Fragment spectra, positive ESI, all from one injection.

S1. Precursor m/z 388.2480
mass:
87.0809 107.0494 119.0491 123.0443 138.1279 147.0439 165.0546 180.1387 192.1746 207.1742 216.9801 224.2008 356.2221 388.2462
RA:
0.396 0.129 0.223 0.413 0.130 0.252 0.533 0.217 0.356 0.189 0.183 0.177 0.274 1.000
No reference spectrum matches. Formula candidates: C23H34NO4+, score 0.69. Under C23H34NO4+: assigned ions: 356.2221 C22H30NO3+, 224.2008 C14H26NO+, 207.1742 C14H23O+, 192.1746 C13H22N+, 180.1387 C11H18NO+, 165.0546 C9H9O3+, 147.0439 C9H7O2+, 138.1279 C9H16N+, 123.0443 C7H7O2+, 119.0491 C8H7O+, 107.0494 C7H7O+, 87.0809 C5H11O+. Mass differences fit CH4O to 356.2221. Elutes at 314 s.

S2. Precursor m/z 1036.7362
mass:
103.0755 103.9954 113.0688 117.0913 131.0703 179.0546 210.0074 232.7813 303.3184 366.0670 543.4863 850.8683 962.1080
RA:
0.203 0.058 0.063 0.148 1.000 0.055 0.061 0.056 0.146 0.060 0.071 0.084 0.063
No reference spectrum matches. Formula: undetermined. Small ions: 131.0703 C6H11O3+, 117.0913 C6H13O2+, 103.0755 C5H11O2+. Elutes at 316 s.

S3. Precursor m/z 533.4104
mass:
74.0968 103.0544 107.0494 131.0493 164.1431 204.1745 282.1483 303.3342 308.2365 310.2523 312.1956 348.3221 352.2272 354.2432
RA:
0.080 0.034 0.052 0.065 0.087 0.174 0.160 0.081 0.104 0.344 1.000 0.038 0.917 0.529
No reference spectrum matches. Formula: undetermined. Small ions: 107.0494 C7H7O+, 74.0968 C4H12N+. Elutes at 320 s.

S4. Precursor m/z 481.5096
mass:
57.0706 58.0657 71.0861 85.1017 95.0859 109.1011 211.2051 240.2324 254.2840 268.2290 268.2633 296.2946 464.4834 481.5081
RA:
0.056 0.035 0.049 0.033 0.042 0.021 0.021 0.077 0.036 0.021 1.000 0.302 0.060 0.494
Tentative composition C31H65N2O+. Elutes at 322 s.
Peaks: 57.0706 C4H9+; 71.0861 C5H11+; 95.0859 C7H11+; 240.2324 C15H30NO+; 268.2633 C17H34NO+; 296.2946 C19H38NO+ (C12H27N lost); 464.4834 C31H62NO+ (NH3 lost); 481.5081 precursor

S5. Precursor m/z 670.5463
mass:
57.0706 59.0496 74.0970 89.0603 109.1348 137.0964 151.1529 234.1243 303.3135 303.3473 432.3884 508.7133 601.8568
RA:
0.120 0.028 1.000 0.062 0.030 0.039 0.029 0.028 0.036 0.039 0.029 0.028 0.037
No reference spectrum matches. Formula: undetermined. Small ions: 89.0603 C4H9O2+, 74.0970 C4H12N+. Elutes at 323 s.

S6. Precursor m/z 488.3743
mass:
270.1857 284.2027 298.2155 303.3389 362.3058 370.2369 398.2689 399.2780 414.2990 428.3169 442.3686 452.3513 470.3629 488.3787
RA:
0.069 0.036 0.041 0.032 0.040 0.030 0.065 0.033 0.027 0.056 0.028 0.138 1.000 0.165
Ion C30H50NO4+, likely [M+H]+ of C30H49NO4; structure open. Elutes at 326 s.
Peaks: 270.1857 C18H24NO+; 362.3058 C23H40NO2+ (C7H10O2 lost); 428.3169 C27H42NO3+ (C3H8O lost); 470.3629 C30H48NO3+ (H2O lost); 488.3787 precursor

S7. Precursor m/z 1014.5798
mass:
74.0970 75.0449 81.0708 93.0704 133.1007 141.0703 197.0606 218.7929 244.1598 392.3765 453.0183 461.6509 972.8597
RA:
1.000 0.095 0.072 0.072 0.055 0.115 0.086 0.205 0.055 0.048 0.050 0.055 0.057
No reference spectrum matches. Formula: undetermined. Small ions: 141.0703 C11H9+, 93.0704 C7H9+, 74.0970 C4H12N+. Elutes at 327 s.

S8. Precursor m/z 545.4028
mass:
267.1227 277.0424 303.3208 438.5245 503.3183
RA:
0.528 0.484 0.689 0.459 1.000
Tentative composition C28H58NaO8+. This ion alone may not settle the call. Elutes at 328 s.

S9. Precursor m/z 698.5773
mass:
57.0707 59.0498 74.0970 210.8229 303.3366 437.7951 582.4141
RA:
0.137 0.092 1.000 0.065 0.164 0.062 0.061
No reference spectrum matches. Formula: undetermined. Small ions: 74.0970 C4H12N+, 59.0498 C3H7O+. Elutes at 340 s.

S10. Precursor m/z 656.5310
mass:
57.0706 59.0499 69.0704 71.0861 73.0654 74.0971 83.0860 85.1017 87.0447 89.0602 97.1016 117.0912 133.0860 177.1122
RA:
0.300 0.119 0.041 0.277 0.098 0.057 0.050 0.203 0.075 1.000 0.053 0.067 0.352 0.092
[M+NH4]+ of C34H70O10; probably CCCCCCCCCCCCCCCCOCCOCCOCCOCCOCCOCCOCCOCCOCCO or a near isomer. Elutes at 346 s.
Chance of each structure for C34H70O10 [M+NH4]+: 0.71 CCCCCCCCCCCCCCCCOCCOCCOCCOCCOCCOCCOCCOCCOCCO; 0.29 not listed
Peaks: 57.0706 C4H9+; 59.0499 C3H7O+; 69.0704 C5H9+; 71.0861 C5H11+; 73.0654 C4H9O+; 83.0860 C6H11+; 85.1017 C6H13+; 87.0447 C4H7O2+; 97.1016 C7H13+; 117.0912 C6H13O2+

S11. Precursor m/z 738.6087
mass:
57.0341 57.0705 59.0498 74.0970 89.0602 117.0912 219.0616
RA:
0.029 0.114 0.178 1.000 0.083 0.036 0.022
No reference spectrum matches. Formula candidates: C40H84NO10+, score 0.58. Under C40H84NO10+: peaks explained: 74.0970 C4H12N+, 59.0498 C3H7O+, 57.0705 C4H9+. Elutes at 348 s.

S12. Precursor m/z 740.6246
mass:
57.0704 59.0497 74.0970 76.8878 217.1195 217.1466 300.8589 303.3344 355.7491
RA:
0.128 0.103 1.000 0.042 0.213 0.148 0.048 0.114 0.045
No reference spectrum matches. Formula: undetermined. Small ions: 74.0970 C4H12N+, 59.0497 C3H7O+, 57.0704 C4H9+. Elutes at 359 s.

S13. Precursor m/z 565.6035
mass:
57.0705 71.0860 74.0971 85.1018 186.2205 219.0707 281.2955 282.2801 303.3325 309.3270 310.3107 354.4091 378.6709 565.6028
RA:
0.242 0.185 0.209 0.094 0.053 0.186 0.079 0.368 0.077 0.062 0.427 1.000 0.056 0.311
Ion C37H77N2O+, likely [M+H]+ of C37H76N2O; structure open. Elutes at 359 s.
Peaks: 57.0705 C4H9+; 71.0860 C5H11+; 74.0971 C4H12N+; 85.1018 C6H13+; 281.2955 C18H37N2+; 282.2801 C18H36NO+; 309.3270 C20H41N2+; 310.3107 C20H40NO+; 565.6028 precursor

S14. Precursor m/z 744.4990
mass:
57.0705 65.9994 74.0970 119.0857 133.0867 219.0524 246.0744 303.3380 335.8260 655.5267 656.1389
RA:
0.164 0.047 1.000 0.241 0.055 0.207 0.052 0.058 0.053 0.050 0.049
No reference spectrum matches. Formula: undetermined. Small ions: 133.0867 C6H13O3+, 119.0857 C9H11+, 74.0970 C4H12N+. Elutes at 389 s.

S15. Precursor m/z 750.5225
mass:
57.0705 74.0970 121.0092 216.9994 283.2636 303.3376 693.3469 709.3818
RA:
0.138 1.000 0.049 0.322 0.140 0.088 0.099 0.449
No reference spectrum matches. Formula: undetermined. Small ions: 74.0970 C4H12N+, 57.0705 C4H9+. Elutes at 392 s.

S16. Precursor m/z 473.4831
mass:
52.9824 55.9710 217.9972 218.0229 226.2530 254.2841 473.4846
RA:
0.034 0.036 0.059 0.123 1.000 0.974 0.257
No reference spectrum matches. Formula candidates: C32H61N2+, score 0.83. The first would be C32H60N2 as [M+H]+. Under C32H61N2+: assigned ions: 254.2841 C17H36N+, 226.2530 C15H32N+. Elutes at 455 s.

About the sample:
Source: Staphylococcus
Mass spectrometer: Q Exactive HF
Preparation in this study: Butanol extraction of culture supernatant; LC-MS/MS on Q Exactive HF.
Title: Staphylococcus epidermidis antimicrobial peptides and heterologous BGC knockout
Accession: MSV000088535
